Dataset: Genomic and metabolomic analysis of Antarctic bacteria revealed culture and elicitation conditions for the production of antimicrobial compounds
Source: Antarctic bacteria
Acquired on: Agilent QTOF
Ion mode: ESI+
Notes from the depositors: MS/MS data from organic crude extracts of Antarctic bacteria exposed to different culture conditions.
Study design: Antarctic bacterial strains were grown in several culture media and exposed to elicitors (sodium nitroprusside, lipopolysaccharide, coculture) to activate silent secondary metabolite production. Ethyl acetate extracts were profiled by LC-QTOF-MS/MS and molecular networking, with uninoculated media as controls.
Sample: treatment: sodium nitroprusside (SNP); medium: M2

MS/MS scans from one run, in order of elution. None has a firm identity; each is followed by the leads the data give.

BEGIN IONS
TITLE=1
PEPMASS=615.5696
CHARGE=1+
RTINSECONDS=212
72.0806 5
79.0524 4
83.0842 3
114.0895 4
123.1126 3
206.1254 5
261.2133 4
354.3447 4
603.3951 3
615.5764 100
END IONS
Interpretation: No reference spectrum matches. No confident formula. By mass alone: 83.0842 C6H11+, 72.0806 C4H10N+.

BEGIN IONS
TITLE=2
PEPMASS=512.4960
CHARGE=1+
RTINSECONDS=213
73.0293 24 C3H5O2+
81.0662 16
95.0885 15
185.1515 16 C11H21O2+
228.2335 24 C14H30NO+
256.2621 100 C16H34NO+
283.2610 100 C18H35O2+
284.2574 18 C17H34NO2+
311.2949 14 C20H39O2+
411.4334 27
END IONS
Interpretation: Best ion formula, uncertain: C32H66NO3+. This scan alone may not settle the call.

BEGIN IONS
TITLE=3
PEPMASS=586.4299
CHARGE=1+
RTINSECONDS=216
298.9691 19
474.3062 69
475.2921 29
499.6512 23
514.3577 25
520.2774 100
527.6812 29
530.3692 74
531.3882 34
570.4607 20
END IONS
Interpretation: Best ion formula, uncertain: C36H61NO3P+. This scan alone may not settle the call.

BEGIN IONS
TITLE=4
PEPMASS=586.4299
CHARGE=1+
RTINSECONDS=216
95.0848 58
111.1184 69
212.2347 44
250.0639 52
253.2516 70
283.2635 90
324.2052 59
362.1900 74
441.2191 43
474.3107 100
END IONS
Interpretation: Best ion formula, uncertain: C36H61NO3P+. This scan alone may not settle the call.

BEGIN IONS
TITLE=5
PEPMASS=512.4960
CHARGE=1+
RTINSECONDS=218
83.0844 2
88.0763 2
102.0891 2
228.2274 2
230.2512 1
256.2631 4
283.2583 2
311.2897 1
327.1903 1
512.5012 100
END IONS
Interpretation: Best ion formula, uncertain: C32H66NO3+. This scan alone may not settle the call.

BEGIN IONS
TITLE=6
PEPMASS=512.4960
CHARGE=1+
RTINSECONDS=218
71.0841 2 C5H11+
89.0584 5
255.2463 2
256.2611 18 C16H34NO+
257.2651 6
283.2625 14 C18H35O2+
284.2649 6
295.2566 4
357.2932 3
512.5013 100 C32H66NO3+ (precursor)
END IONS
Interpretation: Best ion formula, uncertain: C32H66NO3+. This scan alone may not settle the call.

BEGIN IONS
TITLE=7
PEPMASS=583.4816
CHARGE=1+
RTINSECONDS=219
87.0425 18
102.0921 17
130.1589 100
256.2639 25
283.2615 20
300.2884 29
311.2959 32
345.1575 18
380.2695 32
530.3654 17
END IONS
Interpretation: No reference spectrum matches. Formula candidates: C37H63N2O3+ (score 0.10, explains 60%). By mass alone: 130.1589 C8H20N+, 87.0425 C4H7O2+.

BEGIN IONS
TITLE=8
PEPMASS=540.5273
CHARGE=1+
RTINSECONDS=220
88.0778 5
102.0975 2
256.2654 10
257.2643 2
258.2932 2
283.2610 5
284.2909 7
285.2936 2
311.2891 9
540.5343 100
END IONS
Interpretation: Best ion formula, uncertain: C34H70NO3+. This scan alone may not settle the call.

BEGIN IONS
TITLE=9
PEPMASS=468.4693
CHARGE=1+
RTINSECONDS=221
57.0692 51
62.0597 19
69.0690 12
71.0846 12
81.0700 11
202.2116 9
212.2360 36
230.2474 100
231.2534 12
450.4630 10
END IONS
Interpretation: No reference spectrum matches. No confident formula. By mass alone: 81.0700 C6H9+, 71.0846 C5H11+, 69.0690 C5H9+, 62.0597 C2H8NO+, 57.0692 C4H9+.

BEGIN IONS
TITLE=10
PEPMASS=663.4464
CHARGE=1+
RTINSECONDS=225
439.1943 5
495.2689 31 C30H40O4P+
496.2569 6
551.3348 42
552.3277 12
607.3874 100 C38H56O4P+ (loss of C4H8)
608.3933 34
END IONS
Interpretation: [M+H]+ of C42H63O4P, probably Tris(2,4-di-tert-butylphenyl)phosphate, CC(C)(C)c1ccc(OP(=O)(Oc2ccc(C(C)(C)C)cc2C(C)(C)C)Oc2ccc(C(C)(C)C)cc2C(C)(C)C)c(C(C)(C)C)c1. Likely class: Organic phosphoric acids and derivatives.
Candidates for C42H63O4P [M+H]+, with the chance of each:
- Tris(2,4-di-tert-butylphenyl)phosphate, CC(C)(C)c1ccc(OP(=O)(Oc2ccc(C(C)(C)C)cc2C(C)(C)C)Oc2ccc(C(C)(C)C)cc2C(C)(C)C)c(C(C)(C)C)c1 (0.88)
- something else (0.12)

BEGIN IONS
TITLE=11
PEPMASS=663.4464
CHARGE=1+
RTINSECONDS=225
57.0705 12 C4H9+ (piece *C(C)(C)C)
439.1981 12 C26H32O4P+
495.2585 27
495.2786 18
496.2647 9
551.3273 54 C34H48O4P+
552.3288 21
607.3939 89 C38H56O4P+ (loss of C4H8)
608.3934 54
663.4548 100 C42H64O4P+ (precursor)
END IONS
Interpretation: [M+H]+ of C42H63O4P, probably Tris(2,4-di-tert-butylphenyl)phosphate, CC(C)(C)c1ccc(OP(=O)(Oc2ccc(C(C)(C)C)cc2C(C)(C)C)Oc2ccc(C(C)(C)C)cc2C(C)(C)C)c(C(C)(C)C)c1.
Candidates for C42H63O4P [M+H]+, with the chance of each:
- Tris(2,4-di-tert-butylphenyl)phosphate, CC(C)(C)c1ccc(OP(=O)(Oc2ccc(C(C)(C)C)cc2C(C)(C)C)Oc2ccc(C(C)(C)C)cc2C(C)(C)C)c(C(C)(C)C)c1 (0.88)
- something else (0.12)

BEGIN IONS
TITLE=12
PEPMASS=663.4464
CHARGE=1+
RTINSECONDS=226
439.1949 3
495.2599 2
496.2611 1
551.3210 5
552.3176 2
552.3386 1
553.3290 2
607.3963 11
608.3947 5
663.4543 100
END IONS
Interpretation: The ion is C42H64O4P+. This scan alone may not settle the call.

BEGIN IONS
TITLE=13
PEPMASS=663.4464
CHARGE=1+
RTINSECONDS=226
57.0690 6 C4H9+ (piece *C(C)(C)C)
439.2003 10 C26H32O4P+
495.2654 22 C30H40O4P+
496.2684 7
551.3272 51 C34H48O4P+
552.3257 23
607.3940 100 C38H56O4P+ (loss of C4H8)
608.3928 46
609.3979 8
663.4531 95 C42H64O4P+ (precursor)
END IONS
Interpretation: [M+H]+ of C42H63O4P, probably Tris(2,4-di-tert-butylphenyl)phosphate, CC(C)(C)c1ccc(OP(=O)(Oc2ccc(C(C)(C)C)cc2C(C)(C)C)Oc2ccc(C(C)(C)C)cc2C(C)(C)C)c(C(C)(C)C)c1. Likely class: Organic phosphoric acids and derivatives.
Candidates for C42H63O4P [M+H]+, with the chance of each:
- Tris(2,4-di-tert-butylphenyl)phosphate, CC(C)(C)c1ccc(OP(=O)(Oc2ccc(C(C)(C)C)cc2C(C)(C)C)Oc2ccc(C(C)(C)C)cc2C(C)(C)C)c(C(C)(C)C)c1 (0.88)
- something else (0.12)

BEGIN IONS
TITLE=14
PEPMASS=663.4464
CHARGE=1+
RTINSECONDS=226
57.0705 18 C4H9+ (piece *C(C)(C)C)
327.0781 7
383.1408 14 C22H24O4P+
439.2033 53 C26H32O4P+
440.2086 13
495.2658 100 C30H40O4P+
496.2689 37
497.2693 7
551.3260 17 C34H48O4P+
552.3328 13
END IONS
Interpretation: [M+H]+ of C42H63O4P, probably Tris(2,4-di-tert-butylphenyl)phosphate, CC(C)(C)c1ccc(OP(=O)(Oc2ccc(C(C)(C)C)cc2C(C)(C)C)Oc2ccc(C(C)(C)C)cc2C(C)(C)C)c(C(C)(C)C)c1. Likely class: Organic phosphoric acids and derivatives.
Candidates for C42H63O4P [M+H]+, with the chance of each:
- Tris(2,4-di-tert-butylphenyl)phosphate, CC(C)(C)c1ccc(OP(=O)(Oc2ccc(C(C)(C)C)cc2C(C)(C)C)Oc2ccc(C(C)(C)C)cc2C(C)(C)C)c(C(C)(C)C)c1 (0.82)
- something else (0.18)

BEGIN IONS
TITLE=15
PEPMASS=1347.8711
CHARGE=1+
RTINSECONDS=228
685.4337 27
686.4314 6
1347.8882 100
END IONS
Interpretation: The ion is C84H126NaO8P2+. Another ion of the same compound would help confirm this.
